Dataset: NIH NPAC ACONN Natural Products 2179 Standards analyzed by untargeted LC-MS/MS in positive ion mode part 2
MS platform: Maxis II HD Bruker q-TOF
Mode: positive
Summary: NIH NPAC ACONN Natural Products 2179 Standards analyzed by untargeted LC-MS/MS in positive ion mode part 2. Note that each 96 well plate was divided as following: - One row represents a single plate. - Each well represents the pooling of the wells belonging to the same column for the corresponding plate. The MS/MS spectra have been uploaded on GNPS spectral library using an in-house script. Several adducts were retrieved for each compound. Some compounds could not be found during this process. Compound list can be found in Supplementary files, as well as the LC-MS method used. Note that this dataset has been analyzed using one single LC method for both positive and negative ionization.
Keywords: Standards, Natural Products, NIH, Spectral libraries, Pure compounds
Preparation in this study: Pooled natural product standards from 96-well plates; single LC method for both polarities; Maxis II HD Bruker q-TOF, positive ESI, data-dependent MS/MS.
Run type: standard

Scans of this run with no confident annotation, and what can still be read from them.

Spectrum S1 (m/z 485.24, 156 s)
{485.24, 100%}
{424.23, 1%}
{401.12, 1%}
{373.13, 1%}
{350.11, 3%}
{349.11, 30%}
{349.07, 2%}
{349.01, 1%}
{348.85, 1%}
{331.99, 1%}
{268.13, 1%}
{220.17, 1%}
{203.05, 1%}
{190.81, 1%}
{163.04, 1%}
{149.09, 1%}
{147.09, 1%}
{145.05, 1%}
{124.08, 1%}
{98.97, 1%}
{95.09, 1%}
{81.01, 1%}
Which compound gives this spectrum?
Best ion formula, uncertain: C22H38NaO10+. Estimated probability 0.51.
Ranked candidates for C22H38O10 [M+Na]+: CC1=CCC(C(C)(C)OC2OC(COC3OC(C)C(O)C(O)C3O)C(O)C(O)C2O)CC1: 0.11 | Linalool-3-Rutinoside, C=CC(C)(CCC=C(C)C)OC1OC(COC2OC(C)C(O)C(O)C2O)C(O)C(O)C1O: 0.09 | Neryl rhamnosyl-glucoside, CC(C)=CCCC(C)=CCOC1OC(COC2OC(C)C(O)C(O)C2O)C(O)C(O)C1O: 0.06 | C=CC(C)(CCC=C(C)C)OC1OC(CO)C(O)C(O)C1OC1OC(C)C(O)C(O)C1O: 0.04 | not listed: 0.70

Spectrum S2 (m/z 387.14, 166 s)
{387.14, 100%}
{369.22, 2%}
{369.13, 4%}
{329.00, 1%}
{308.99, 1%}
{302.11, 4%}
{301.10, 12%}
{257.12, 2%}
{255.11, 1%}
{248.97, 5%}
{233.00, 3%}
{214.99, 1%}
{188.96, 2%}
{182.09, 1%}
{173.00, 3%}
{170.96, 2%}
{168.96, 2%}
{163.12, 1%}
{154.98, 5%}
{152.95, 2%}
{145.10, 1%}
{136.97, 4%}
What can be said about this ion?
Composition C19H24NaO7+; not identified further. Another ion of the same compound would help confirm this.

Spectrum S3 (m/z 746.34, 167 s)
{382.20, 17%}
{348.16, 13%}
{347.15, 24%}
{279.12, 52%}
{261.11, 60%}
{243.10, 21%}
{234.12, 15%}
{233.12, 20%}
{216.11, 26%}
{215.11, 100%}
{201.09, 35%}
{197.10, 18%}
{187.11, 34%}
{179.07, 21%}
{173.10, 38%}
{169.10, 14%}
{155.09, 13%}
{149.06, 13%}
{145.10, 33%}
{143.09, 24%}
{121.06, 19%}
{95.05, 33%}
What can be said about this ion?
Likely C=C(C)C(=O)OC1CC(C)(O)C(=O)CC(O)C(C)=CC2OC(=O)C(=C)C21 (C19H24O7, [2M+NH4]+). Another ion of the same compound would help confirm this. Estimated probability 0.78.
